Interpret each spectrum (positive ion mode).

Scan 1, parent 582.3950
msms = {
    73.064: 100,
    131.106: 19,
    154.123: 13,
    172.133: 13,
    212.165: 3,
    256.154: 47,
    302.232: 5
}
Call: By mass alone: 172.133 C9H18NO2+, 154.123 C9H16NO+, 131.106 C7H15O2+, 73.064 C4H9O+. It comes off at 14.0 min.

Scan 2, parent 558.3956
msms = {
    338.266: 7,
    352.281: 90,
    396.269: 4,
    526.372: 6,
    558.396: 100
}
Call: Formula candidates: C28H57NNaO8+, score 0.24. It comes off at 21.1 min.

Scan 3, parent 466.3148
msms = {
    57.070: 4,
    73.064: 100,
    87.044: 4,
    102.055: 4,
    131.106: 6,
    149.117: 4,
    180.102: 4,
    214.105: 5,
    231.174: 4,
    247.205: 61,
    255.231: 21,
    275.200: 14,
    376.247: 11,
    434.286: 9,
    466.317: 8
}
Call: Ion C26H44NO6+, likely [M+H]+ of C26H43NO6; structure open. It comes off at 20.3 min.
Peak formulas, by exact mass: 466.317 C26H44NO6+ precursor | 376.247 C22H34NO4+ loss of C4H10O2 | 275.200 C18H27O2+ | 255.231 C16H31O2+ | 247.205 C17H27O+ | 231.174 C16H23O+ | 149.117 C7H17O3+ | 131.106 C7H15O2+ | 87.044 C4H7O2+ | 73.064 C4H9O+

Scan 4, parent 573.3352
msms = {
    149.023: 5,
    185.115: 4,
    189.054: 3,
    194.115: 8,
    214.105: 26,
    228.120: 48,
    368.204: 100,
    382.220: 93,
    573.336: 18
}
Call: Formula candidates: C26H50N2NaO10+, score 0.09. It comes off at 15.5 min.

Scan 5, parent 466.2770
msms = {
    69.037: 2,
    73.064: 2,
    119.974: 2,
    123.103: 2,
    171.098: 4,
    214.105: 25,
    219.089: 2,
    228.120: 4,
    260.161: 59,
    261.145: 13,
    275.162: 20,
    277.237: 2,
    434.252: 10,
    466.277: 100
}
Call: Precursor loses CH4O to 434.252. Formula candidates: C23H41NNaO7+, score 0.20. It comes off at 15.4 min.

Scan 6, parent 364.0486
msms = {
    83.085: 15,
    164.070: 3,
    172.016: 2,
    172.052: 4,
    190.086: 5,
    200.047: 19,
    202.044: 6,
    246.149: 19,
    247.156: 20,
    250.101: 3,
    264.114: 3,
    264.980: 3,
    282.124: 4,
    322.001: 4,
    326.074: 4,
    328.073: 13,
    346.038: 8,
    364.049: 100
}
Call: Precursor loses H2O to 346.038, HCl to 328.073, C3H6 to 322.001. By mass alone: 83.085 C6H11+. It comes off at 18.7 min.

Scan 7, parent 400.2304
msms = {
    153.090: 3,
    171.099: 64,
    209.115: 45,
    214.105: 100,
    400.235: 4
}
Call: Formula candidates: C18H35NNaO7+, score 0.80. If right, neutral C18H35NO7, [M+Na]+. Assuming C18H35NNaO7+: fragments: 214.105 C8H17NNaO4+, 209.115 C10H18NaO3+, 171.099 C7H16NaO3+. It comes off at 13.3 min.

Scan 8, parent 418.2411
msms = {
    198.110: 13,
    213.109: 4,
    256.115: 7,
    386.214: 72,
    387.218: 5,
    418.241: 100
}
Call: Precursor loses CH4O to 386.214. Formula candidates: C18H37NNaO8+, score 0.13. It comes off at 11.5 min.

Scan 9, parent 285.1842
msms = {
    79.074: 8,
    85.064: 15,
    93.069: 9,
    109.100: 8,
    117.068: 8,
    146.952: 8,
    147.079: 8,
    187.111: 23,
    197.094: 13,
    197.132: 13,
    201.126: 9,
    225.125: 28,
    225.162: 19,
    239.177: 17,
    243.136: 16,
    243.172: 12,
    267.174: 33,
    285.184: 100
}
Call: The ion is C19H25O2+. It comes off at 17.7 min.

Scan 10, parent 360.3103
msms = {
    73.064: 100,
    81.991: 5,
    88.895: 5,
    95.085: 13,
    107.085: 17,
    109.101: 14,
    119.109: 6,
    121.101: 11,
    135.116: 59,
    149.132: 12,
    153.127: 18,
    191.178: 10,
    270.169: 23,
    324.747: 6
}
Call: Tentative composition C20H42NO4+. It comes off at 16.2 min.
Peak formulas, by exact mass: 153.127 C10H17O+ | 149.132 C11H17+ | 135.116 C10H15+ | 121.101 C9H13+ | 109.101 C8H13+ | 107.085 C8H11+ | 95.085 C7H11+ | 73.064 C4H9O+
Possible structures for C20H38O4 [M+NH4]+ (probability): 3-hexanoyloxytetradecanoic acid, CCCCCCCCCCCC(CC(=O)O)OC(=O)CCCCC 17% | 9-acetyloxyoctadecanoic acid, CCCCCCCCCC(CCCCCCCC(=O)O)OC(C)=O 8% | 8-hexanoyloxytetradecanoic acid, CCCCCCC(CCCCCCC(=O)O)OC(=O)CCCCC 7% | 8-acetyloxyoctadecanoic acid, CCCCCCCCCCC(CCCCCCC(=O)O)OC(C)=O 6% | 3-acetyloxy-16-methylheptadecanoic acid, CC(=O)OC(CCCCCCCCCCCCC(C)C)CC(=O)O 4% | something else 58%

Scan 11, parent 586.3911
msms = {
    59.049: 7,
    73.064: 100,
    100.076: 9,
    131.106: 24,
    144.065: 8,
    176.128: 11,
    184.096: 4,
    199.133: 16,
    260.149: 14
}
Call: By mass alone: 144.065 C6H10NO3+, 131.106 C7H15O2+, 100.076 C5H10NO+, 73.064 C4H9O+, 59.049 C3H7O+. Formula candidates: C29H57NNaO9+, score 0.14. It comes off at 11.8 min.

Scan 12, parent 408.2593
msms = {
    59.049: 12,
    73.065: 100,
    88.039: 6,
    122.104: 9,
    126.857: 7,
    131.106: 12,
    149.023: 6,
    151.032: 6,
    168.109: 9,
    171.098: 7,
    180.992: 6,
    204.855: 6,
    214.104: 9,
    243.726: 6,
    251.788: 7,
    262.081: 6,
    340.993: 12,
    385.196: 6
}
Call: By mass alone: 131.106 C7H15O2+, 88.039 C3H6NO2+, 73.065 C4H9O+, 59.049 C3H7O+. Formula candidates: C19H38NO8+, score 0.18. It comes off at 11.2 min.

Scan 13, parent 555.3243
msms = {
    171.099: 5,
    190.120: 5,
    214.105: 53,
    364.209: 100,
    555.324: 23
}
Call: Ion C26H48N2NaO9+, likely [M+Na]+ of C26H48N2O9; structure open. It comes off at 14.0 min.
Peak formulas, by exact mass: 555.324 C26H48N2NaO9+ precursor | 364.209 C18H31NNaO5+ | 214.105 C8H17NNaO4+ | 190.120 C10H17NNaO+ | 171.099 C7H16NaO3+

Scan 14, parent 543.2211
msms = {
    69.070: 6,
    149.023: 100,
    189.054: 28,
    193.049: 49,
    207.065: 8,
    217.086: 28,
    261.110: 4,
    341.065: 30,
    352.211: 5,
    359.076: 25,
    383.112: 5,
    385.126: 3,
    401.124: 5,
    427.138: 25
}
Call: Ion C29H35O10+, likely [M+H]+ of C29H34O10; structure open. It comes off at 17.0 min.
Peak formulas, by exact mass: 427.138 C23H23O8+ | 401.124 C21H21O8+ | 383.112 C21H19O7+ | 359.076 C18H15O8+ | 341.065 C18H13O7+ | 217.086 C13H13O3+ | 207.065 C11H11O4+ | 193.049 C10H9O4+ | 189.054 C11H9O3+ | 149.023 C8H5O3+ | 69.070 C5H9+

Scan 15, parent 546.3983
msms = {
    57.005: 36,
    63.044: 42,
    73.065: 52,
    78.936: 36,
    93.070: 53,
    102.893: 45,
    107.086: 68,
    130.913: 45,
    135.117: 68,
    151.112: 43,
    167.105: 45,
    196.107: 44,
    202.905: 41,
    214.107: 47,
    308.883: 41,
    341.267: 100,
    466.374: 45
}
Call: Tentative composition C29H56NO8+. This scan alone may not settle the call. It comes off at 21.4 min.
Peak formulas, by exact mass: 466.374 C24H52NO7+ loss of C5H4O | 341.267 C20H37O4+ | 214.107 C10H16NO4+ | 151.112 C10H15O+ | 135.117 C10H15+ | 107.086 C8H11+ | 93.070 C7H9+ | 73.065 C4H9O+ | 63.044 C2H7O2+

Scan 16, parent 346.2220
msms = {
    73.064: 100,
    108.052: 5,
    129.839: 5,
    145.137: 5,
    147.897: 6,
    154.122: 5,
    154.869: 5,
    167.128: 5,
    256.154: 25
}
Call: Ion C17H32NO6+, likely [M+H]+ of C17H31NO6; structure open. Class: Carboxylic acids and derivatives. It comes off at 14.1 min.
Peak formulas, by exact mass: 256.154 C13H22NO4+ loss of C4H10O2 | 154.122 C9H16NO+ | 73.064 C4H9O+

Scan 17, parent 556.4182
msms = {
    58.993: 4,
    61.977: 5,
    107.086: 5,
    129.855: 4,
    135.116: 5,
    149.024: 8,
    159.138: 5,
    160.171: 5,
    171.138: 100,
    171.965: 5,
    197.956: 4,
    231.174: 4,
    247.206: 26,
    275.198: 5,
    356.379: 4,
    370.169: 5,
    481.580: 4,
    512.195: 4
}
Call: By mass alone: 171.138 C10H19O2+, 159.138 C9H19O2+. It comes off at 21.8 min.

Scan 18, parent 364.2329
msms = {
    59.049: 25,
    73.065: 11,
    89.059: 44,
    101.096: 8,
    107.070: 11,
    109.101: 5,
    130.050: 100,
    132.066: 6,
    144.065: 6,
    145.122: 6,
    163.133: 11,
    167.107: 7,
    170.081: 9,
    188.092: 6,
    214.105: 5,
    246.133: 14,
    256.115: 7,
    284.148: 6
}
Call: By mass alone: 163.133 C8H19O3+, 145.122 C8H17O2+, 144.065 C6H10NO3+, 130.050 C5H8NO3+, 109.101 C8H13+, 107.070 C4H11O3+, 101.096 C6H13O+, 89.059 C4H9O2+, 73.065 C4H9O+, 59.049 C3H7O+. It comes off at 11.7 min.

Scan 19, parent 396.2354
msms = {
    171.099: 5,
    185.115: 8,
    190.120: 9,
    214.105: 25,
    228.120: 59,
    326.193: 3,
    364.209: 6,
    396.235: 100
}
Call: Tentative composition C19H35NNaO6+. It comes off at 13.2 min.
Peak formulas, by exact mass: 396.235 C19H35NNaO6+ precursor | 364.209 C18H31NNaO5+ loss of CH4O | 326.193 C15H29NNaO5+ loss of C4H6O | 228.120 C9H19NNaO4+ | 214.105 C8H17NNaO4+ | 190.120 C10H17NNaO+ | 185.115 C8H18NaO3+ | 171.099 C7H16NaO3+

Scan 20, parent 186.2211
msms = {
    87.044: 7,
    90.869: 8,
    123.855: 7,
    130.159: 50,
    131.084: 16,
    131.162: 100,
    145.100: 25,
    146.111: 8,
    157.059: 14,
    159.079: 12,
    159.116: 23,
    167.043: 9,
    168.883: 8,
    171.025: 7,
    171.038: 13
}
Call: The ion is C12H28N+. Some main peaks are unassigned, so the spectrum may be mixed. It comes off at 20.1 min.

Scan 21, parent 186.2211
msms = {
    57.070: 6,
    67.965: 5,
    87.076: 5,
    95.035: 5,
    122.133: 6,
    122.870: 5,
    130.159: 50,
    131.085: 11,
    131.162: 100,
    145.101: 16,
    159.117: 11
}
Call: The ion is C12H28N+. Some main peaks are unassigned, so the spectrum may be mixed. It comes off at 21.2 min.

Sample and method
Mass spectrometer: Q Exactive
Run details: run type: blank
Dataset: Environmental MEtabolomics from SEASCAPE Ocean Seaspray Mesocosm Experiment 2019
